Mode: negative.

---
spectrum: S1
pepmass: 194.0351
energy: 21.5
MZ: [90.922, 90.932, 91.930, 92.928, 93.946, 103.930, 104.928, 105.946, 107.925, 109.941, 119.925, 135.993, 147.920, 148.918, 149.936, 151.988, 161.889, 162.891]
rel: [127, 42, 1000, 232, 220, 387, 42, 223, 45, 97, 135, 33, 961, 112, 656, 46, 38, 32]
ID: Likely inorganic or metal-containing ion. The spectrum may be mixed. Retention time: 15.9 min.

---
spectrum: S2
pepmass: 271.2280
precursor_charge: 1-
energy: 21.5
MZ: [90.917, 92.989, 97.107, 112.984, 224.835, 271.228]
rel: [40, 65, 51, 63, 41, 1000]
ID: Ion formula probably C16H31O3-. Retention time: 15.9 min.

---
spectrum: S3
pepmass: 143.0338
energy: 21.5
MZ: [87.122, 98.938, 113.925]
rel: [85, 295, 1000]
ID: Likely inorganic or metal-containing ion. A better scan would help confirm this. The spectrum may be mixed. Retention time: 15.7 min.

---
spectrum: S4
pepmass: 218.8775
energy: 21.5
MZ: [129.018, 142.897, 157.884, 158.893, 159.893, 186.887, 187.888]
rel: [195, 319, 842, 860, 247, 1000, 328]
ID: Likely inorganic or metal-containing ion. Retention time: 15.9 min.

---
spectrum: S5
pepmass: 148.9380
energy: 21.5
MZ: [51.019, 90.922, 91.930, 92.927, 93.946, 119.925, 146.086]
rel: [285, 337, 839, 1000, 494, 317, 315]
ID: Likely inorganic or metal-containing ion. The spectrum may be mixed. Retention time: 15.8 min.

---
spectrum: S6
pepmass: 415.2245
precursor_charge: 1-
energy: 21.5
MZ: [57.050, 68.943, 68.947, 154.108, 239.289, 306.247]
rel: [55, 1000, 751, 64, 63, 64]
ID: Ion formula probably C23H31N2O5-. This ion alone may not settle the call. Much of the strong signal is not assigned to this ion. Retention time: 15.7 min.

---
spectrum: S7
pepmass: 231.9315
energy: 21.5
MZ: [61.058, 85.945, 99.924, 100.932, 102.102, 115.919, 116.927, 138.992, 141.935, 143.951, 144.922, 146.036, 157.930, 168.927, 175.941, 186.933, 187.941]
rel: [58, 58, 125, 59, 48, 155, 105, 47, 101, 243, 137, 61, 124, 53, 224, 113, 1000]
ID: Likely inorganic or metal-containing ion. Retention time: 15.8 min.

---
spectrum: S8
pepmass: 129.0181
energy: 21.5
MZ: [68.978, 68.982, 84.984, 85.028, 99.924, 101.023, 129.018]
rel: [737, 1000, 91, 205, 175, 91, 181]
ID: Likely inorganic or metal-containing ion. The spectrum may be mixed. Retention time: 15.8 min.

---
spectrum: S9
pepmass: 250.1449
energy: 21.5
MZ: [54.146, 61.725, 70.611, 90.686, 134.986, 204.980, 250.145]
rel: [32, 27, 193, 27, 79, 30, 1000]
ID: Likely inorganic or metal-containing ion. A better scan would help confirm this. Retention time: 15.8 min.

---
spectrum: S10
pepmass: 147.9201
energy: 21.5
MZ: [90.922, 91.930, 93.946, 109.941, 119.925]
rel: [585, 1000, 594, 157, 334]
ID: Likely inorganic or metal-containing ion. Retention time: 15.8 min.

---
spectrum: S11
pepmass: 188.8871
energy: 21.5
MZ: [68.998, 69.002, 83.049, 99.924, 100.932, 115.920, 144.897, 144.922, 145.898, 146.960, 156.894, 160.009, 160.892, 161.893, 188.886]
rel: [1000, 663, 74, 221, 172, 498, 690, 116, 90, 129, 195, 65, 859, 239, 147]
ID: Likely inorganic or metal-containing ion. Retention time: 15.7 min.

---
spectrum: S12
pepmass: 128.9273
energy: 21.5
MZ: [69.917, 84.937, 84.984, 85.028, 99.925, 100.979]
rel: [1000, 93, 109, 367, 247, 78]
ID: Likely inorganic or metal-containing ion. The spectrum may be mixed. Retention time: 15.9 min.

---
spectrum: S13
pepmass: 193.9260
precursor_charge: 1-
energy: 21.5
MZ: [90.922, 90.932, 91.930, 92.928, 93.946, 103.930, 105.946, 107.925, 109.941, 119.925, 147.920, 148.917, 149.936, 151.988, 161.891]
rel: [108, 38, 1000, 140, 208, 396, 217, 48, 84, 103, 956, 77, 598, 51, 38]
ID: Likely inorganic or metal-containing ion. Retention time: 15.8 min.

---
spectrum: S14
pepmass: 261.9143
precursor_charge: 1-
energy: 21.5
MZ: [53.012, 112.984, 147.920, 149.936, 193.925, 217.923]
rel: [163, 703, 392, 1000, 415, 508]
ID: Likely inorganic or metal-containing ion. Retention time: 15.8 min.

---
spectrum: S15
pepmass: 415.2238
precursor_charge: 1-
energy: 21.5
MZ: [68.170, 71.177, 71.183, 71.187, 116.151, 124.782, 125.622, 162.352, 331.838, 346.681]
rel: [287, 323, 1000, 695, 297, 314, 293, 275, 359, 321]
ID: Ion formula probably C23H31N2O5-. This ion alone may not settle the call. Much of the strong signal is not assigned to this ion. Retention time: 15.9 min.

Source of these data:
Source: Solanum lycopersicum
Mass spectrometer: Thermo Q Exactive Plus Orbitrap
Material: roots
Method: C30 reversed phase, negative mode
Treatment: control (no waterlogging)
Strain: Moneymaker
Extract: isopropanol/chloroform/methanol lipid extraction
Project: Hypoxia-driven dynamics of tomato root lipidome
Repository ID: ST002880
